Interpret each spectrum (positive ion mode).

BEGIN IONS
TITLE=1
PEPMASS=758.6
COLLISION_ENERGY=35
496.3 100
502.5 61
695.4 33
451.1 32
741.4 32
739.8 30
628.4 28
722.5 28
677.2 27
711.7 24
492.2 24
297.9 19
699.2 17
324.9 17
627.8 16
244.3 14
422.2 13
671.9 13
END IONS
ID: Tentative composition C42H81NO8P+. Observed at 31.1 min.

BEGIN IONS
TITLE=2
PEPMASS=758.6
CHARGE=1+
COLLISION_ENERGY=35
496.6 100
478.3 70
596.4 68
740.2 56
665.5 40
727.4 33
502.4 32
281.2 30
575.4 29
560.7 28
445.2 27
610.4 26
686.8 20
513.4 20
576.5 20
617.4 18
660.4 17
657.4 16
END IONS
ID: Tentative composition C42H81NO8P+. This scan alone may not settle the call. Observed at 31.1 min.

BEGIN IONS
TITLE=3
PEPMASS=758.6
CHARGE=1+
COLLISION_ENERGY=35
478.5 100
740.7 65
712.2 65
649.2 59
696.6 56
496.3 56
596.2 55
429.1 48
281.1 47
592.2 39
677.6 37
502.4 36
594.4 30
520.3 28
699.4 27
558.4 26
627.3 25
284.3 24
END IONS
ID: Tentative composition C42H81NO8P+. This scan alone may not settle the call. Observed at 31.1 min.

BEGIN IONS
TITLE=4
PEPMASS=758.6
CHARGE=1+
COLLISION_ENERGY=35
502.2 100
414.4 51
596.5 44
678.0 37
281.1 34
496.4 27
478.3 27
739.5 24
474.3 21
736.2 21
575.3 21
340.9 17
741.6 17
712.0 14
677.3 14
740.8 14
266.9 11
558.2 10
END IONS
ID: Tentative composition C42H81NO8P+. This scan alone may not settle the call. Observed at 31.2 min.

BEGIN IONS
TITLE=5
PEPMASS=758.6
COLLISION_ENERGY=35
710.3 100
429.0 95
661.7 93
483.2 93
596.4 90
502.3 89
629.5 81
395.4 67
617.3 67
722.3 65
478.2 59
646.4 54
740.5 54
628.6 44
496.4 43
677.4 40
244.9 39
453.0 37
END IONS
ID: Tentative composition C42H81NO8P+. This scan alone may not settle the call. Observed at 31.2 min.

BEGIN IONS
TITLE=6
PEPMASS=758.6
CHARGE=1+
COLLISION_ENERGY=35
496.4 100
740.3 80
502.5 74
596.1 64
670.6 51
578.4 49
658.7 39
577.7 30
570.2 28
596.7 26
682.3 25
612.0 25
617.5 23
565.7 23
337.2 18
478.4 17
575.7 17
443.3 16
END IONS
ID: Tentative composition C42H81NO8P+. This scan alone may not settle the call. Observed at 31.3 min.

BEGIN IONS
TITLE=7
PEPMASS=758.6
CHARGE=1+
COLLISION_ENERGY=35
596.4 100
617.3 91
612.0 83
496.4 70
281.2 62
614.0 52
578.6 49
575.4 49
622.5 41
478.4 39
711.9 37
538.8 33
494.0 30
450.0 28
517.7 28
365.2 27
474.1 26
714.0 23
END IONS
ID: Tentative composition C42H81NO8P+. This scan alone may not settle the call. Observed at 31.3 min.

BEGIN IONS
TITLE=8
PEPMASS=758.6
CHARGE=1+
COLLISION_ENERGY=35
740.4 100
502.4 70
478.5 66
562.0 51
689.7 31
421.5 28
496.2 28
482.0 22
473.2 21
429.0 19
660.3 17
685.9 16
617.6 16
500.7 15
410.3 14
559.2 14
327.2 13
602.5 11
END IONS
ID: Tentative composition C42H81NO8P+. This scan alone may not settle the call. Observed at 31.3 min.

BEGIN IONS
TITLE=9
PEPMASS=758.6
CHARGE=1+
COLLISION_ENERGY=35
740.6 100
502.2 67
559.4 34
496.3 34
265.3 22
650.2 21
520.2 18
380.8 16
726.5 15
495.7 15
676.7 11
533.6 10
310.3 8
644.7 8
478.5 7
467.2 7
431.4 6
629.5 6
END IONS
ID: Tentative composition C42H81NO8P+. Observed at 31.4 min.

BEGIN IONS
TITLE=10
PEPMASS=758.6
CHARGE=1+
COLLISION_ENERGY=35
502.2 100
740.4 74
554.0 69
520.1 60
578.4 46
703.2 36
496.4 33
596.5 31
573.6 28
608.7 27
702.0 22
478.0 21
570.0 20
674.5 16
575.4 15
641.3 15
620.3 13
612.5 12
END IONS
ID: Tentative composition C42H81NO8P+. This scan alone may not settle the call. Observed at 31.4 min.

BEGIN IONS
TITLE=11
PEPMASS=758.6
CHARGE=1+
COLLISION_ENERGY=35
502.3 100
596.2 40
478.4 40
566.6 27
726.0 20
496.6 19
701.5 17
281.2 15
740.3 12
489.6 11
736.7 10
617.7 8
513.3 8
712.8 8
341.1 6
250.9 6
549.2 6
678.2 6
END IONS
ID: Likely formula C42H80NO8P ([M+H]+, ion C42H81NO8P+). This scan alone may not settle the call. Confidence 0.84. Observed at 31.4 min.

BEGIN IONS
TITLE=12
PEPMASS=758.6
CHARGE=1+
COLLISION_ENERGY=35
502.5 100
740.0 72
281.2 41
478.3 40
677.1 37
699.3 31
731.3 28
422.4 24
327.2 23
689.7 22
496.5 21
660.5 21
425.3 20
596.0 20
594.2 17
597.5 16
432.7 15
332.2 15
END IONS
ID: Tentative composition C42H81NO8P+. Observed at 31.9 min.

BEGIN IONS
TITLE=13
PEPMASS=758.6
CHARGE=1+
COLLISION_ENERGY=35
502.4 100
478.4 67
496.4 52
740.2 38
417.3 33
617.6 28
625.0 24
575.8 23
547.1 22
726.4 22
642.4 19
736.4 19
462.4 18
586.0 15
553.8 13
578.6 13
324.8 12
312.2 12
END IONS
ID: Tentative composition C42H81NO8P+. Observed at 32.3 min.

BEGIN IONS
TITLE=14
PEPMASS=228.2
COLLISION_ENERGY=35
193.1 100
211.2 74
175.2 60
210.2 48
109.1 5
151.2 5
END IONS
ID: Ion formula C13H26NO2+; adduct and structure open. This scan alone may not settle the call. Observed at 32.8 min.

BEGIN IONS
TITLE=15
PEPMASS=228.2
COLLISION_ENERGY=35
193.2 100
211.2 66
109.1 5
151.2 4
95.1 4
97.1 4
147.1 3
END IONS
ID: Ion formula C13H26NO2+; adduct and structure open. This scan alone may not settle the call. Observed at 32.8 min.

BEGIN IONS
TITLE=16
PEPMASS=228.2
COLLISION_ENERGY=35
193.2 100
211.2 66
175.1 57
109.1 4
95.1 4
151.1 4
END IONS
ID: Tentative composition C13H26NO2+. Observed at 32.9 min.

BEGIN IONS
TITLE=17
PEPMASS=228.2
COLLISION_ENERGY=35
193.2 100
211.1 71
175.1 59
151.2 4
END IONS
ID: Tentative composition C13H26NO2+. This scan alone may not settle the call. Observed at 32.9 min.

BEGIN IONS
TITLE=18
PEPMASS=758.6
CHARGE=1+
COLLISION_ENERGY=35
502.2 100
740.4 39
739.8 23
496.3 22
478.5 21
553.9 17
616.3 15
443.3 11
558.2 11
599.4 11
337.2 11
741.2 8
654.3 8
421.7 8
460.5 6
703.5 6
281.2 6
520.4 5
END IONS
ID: Tentative composition C42H81NO8P+. This scan alone may not settle the call. Observed at 32.9 min.

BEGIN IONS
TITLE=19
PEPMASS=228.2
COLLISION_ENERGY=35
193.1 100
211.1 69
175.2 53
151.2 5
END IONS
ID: Ion formula C13H26NO2+; adduct and structure open. This scan alone may not settle the call. Observed at 32.9 min.

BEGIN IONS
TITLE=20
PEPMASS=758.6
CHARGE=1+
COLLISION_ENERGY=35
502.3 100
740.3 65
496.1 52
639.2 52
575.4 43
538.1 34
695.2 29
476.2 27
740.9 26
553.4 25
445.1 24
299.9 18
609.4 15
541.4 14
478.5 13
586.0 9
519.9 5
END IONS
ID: Tentative composition C42H81NO8P+. This scan alone may not settle the call. Observed at 32.9 min.

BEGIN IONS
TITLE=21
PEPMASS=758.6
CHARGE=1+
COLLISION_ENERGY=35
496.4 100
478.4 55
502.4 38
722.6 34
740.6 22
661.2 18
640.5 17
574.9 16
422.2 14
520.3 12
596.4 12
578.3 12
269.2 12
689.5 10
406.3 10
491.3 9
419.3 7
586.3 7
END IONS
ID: Tentative composition C42H81NO8P+. This scan alone may not settle the call. Observed at 33.0 min.

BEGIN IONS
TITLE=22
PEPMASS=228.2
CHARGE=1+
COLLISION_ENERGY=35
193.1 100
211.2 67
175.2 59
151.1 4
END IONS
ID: Tentative composition C13H26NO2+. This scan alone may not settle the call. Observed at 33.0 min.

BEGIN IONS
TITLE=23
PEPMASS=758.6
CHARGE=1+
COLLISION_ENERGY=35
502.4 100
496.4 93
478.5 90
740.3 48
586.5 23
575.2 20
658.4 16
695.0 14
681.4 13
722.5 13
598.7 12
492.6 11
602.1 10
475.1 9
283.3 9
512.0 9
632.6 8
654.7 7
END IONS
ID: Tentative composition C42H81NO8P+. This scan alone may not settle the call. Confidence 0.73. Observed at 33.0 min.

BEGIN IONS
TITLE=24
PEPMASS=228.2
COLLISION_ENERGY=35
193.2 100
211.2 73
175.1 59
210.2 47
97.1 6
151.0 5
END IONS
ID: Tentative composition C13H26NO2+. This scan alone may not settle the call. Observed at 33.0 min.

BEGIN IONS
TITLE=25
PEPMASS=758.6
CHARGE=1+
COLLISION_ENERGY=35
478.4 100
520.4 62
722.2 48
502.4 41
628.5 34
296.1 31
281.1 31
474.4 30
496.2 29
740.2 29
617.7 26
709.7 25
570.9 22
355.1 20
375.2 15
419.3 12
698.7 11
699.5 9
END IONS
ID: A weak lead: PC 34:2, C42H80NO8P, [M+H]+. Observed at 33.0 min.

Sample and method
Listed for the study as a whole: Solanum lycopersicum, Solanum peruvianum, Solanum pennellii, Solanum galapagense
Mass spectrometer: LTQ-FT (Thermo Fisher Scientific)
Run details: organism: Solanum pimpinellifolium; cultivar: LA1589; tissue: fruit
Project: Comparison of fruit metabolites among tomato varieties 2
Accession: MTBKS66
